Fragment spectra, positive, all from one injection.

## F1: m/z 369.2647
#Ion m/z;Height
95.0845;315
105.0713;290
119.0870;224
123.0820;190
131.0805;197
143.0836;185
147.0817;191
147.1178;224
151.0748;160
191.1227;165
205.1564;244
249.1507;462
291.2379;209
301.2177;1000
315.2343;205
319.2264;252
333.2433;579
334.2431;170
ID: Tentative composition C21H37O5+. Estimated probability 0.64. It comes off at 231 s.
Annotated peaks: 95.0845 = C7H11+; 105.0713 = C8H9+; 119.0870 = C9H11+; 123.0820 = C8H11O+; 147.0817 = C10H11O+; 147.1178 = C11H15+; 151.0748 = C9H11O2+; 301.2177 = C20H29O2+ (CH8O3 lost); 315.2343 = C21H31O2+ (3 H2O lost); 319.2264 = C20H31O3+ (CH6O2 lost); 333.2433 = C21H33O3+ (2 H2O lost)

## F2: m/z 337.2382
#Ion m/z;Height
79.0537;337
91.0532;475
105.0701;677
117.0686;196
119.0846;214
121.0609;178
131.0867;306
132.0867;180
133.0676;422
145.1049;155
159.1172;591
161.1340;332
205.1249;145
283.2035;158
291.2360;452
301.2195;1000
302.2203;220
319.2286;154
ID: Composition C20H33O4+; not identified further. It comes off at 243 s.

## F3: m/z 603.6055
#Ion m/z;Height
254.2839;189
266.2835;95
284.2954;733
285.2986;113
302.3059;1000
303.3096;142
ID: Tentative composition C36H79N2O4+. Estimated probability 0.51. It comes off at 256 s.
Annotated peaks: 254.2839 = C17H36N+; 266.2835 = C18H36N+; 284.2954 = C18H38NO+; 302.3059 = C18H40NO2+

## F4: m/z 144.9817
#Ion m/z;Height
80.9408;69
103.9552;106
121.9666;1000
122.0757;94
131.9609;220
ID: Likely inorganic or metal-containing ion. Estimated probability 0.80. It comes off at 496 s.

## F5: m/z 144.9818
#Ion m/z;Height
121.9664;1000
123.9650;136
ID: Tentative composition C2H7ClO3P+. A better scan would help confirm this. Some main peaks are unassigned, so the spectrum may be mixed. It comes off at 507 s.

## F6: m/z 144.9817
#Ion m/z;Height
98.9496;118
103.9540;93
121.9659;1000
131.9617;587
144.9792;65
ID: Likely inorganic or metal-containing ion. Estimated probability 0.80. It comes off at 557 s.

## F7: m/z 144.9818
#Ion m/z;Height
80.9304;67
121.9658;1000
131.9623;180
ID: Likely iron adduct ion: FeC3H7NO2+. A better scan would help confirm this. Estimated probability 0.92. It comes off at 594 s.

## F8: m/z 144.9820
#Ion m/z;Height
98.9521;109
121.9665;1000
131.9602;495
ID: Likely inorganic or metal-containing ion. A better scan would help confirm this. Estimated probability 0.78. It comes off at 607 s.

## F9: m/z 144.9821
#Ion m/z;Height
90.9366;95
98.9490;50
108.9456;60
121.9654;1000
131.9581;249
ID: Likely iron adduct ion: FeC3H7NO2+. A better scan would help confirm this. Estimated probability 0.93. It comes off at 619 s.

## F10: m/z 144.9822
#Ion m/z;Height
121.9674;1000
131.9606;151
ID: Likely inorganic or metal-containing ion. Estimated probability 0.80. It comes off at 626 s.

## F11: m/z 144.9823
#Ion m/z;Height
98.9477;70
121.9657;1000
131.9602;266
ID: Likely inorganic or metal-containing ion. A better scan would help confirm this. Estimated probability 0.78. It comes off at 630 s.

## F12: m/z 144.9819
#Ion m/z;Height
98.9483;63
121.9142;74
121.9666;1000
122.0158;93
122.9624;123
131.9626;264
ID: Likely inorganic or metal-containing ion. Estimated probability 0.80. It comes off at 650 s.

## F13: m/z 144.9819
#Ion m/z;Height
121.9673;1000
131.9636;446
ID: Likely inorganic or metal-containing ion. A better scan would help confirm this. Estimated probability 0.78. It comes off at 658 s.

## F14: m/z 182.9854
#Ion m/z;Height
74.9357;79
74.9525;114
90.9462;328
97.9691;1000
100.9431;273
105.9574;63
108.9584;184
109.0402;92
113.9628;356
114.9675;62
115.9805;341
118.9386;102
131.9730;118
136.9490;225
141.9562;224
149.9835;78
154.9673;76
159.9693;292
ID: Likely inorganic or metal-containing ion. Estimated probability 0.80. It comes off at 676 s.

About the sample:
Mass spectrometer: Maxis II HD
Preparation in this study: Commercial lipid standards diluted in solvent, 5 uL injected, positive ion mode on a Maxis II HD qTOF.
Sample metadata: method: positive mode, Maxis II HD qTOF; run type: standard
Study: Lipid standards and lipid mixtures
Accession: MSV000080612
